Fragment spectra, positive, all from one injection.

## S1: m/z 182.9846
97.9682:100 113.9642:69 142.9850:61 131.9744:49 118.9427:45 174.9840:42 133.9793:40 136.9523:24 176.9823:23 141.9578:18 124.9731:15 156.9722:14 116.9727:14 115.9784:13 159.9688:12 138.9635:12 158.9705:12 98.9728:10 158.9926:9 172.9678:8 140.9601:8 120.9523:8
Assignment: Likely inorganic or metal-containing ion. Elutes at 0.2 min.

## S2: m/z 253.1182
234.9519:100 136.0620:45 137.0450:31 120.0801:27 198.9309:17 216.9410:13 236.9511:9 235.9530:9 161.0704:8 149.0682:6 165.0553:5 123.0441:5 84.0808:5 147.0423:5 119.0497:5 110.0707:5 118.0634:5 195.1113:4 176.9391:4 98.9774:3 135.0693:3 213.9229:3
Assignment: The ion is C12H17N2O4+. A better scan would help confirm this. Much of the strong signal is not assigned to this ion. Elutes at 0.9 min.

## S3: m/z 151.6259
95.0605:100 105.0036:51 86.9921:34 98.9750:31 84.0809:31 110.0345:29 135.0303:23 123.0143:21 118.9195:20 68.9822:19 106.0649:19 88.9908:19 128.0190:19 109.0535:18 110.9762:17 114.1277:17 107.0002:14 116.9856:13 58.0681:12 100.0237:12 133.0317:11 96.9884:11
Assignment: Formula: undetermined. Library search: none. Elutes at 0.3 min.

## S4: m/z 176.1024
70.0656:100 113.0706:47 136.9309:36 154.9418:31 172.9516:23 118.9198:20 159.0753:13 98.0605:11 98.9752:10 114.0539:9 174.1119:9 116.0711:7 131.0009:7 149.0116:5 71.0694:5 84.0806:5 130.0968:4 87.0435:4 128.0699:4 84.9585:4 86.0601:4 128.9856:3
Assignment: Tentatively Citrulline, NC(=O)NCCCC(N)C(=O)O (C6H13N3O3, [M+H]+). Class: Carboxylic acids and derivatives. Elutes at 0.3 min.
Chance of each structure for C6H13N3O3 [M+H]+: 0.61 Citrulline, NC(=O)NCCCC(N)C(=O)O; 0.39 none of these
Annotated peaks: 130.0968 C5H12N3O+ (loss of CH2O2); 116.0711 C5H10NO2+ (loss of CH4N2O); 113.0706 C5H9N2O+ (loss of CH5NO2); 98.0605 C5H8NO+ (loss of CH6N2O2); 87.0435 C4H7O2+ (loss of C2H7N3O); 84.0806 C5H10N+ (loss of CH4N2O3); 70.0656 C4H8N+

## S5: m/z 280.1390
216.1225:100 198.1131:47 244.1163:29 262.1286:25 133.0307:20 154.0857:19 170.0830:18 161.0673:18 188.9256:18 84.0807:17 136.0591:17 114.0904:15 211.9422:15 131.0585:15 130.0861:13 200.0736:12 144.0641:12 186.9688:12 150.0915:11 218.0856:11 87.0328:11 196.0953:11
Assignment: Ion C11H22NO7+, likely [M+H]+ of C11H21NO7; structure open. A better scan would help confirm this. Elutes at 0.4 min.
Chance of each structure for C11H21NO7 [M+H]+: 0.09 O=CC(NCCCCC(=O)O)C(O)C(O)C(O)CO; 0.04 O=C(O)CCCCNCC(=O)C(O)C(O)C(O)CO; 0.04 CC(C)C(NC(C=O)C(O)C(O)C(O)CO)C(=O)O; 0.83 none of these
Annotated peaks: 262.1286 C11H20NO6+ (loss of H2O); 216.1225 C10H18NO4+ (loss of CH2O2 + H2O); 198.1131 C10H16NO3+ (loss of CH6O4); 154.0857 C8H12NO2+; 150.0915 C9H12NO+; 130.0861 C6H12NO2+; 84.0807 C5H10N+

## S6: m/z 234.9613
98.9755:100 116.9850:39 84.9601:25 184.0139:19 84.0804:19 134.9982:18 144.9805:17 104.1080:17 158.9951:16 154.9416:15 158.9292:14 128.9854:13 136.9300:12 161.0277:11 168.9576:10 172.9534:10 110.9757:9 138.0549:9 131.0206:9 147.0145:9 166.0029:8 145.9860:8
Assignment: Formula: undetermined. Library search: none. Elutes at 0.3 min.

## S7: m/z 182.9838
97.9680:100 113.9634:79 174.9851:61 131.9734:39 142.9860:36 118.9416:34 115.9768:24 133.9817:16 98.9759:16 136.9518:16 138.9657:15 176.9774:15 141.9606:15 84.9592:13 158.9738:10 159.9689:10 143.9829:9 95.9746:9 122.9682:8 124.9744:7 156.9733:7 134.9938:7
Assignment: Likely inorganic or metal-containing ion. Elutes at 1.4 min.

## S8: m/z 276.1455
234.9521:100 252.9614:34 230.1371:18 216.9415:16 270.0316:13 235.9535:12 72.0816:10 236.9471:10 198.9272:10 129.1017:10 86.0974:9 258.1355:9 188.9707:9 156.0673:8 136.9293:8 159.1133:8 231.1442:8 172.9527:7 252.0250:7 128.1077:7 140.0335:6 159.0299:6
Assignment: By mass alone: 159.1133 C7H15N2O2+. Formula: undetermined. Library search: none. Elutes at 0.7 min.

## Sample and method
Organism: Mus musculus
Instrument: maXis
Preparation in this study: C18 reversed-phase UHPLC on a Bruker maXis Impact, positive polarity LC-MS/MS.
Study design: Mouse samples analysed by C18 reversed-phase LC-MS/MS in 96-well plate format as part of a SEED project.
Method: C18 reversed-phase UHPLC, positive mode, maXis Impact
Title: SEED - select analysis files
Keywords: SEED
